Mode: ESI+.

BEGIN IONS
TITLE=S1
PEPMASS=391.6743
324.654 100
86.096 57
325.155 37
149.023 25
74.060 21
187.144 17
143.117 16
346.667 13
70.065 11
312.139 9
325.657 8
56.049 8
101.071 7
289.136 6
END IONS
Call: Small ions: 143.117 C7H15N2O+, 101.071 C4H9N2O+, 86.096 C5H12N+, 74.060 C3H8NO+, 70.065 C4H8N+, 56.049 C3H6N+. Often a marker: 86.096 (leucine or isoleucine immonium); isomers are possible. Formula: undetermined. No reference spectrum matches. RT = 10.4 min

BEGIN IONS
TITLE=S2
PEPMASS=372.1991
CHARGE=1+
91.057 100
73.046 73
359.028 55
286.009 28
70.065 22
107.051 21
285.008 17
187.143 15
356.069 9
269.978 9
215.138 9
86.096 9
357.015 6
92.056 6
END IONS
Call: Probably not a sample metabolite as such: nickel adduct ion, NiC14H35N4O2Na+. Estimated probability 0.95. RT = 10.4 min

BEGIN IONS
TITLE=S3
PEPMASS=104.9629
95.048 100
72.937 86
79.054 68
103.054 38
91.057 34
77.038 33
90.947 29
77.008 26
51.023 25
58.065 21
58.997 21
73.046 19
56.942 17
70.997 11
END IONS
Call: Losses from the precursor: CH4O to 72.937. Formula: undetermined. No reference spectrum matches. RT = 10.5 min

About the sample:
Source: Homo sapiens
Instrument: Orbitrap Fusion Lumos
Preparation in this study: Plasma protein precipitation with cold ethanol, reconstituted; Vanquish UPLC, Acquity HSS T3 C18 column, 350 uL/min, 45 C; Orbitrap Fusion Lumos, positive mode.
Sample metadata: material: plasma (NIST RM 8231 suite); group: suite 3 material C; method: C18 HSS T3, positive mode; extract: cold ethanol protein precipitation
Project: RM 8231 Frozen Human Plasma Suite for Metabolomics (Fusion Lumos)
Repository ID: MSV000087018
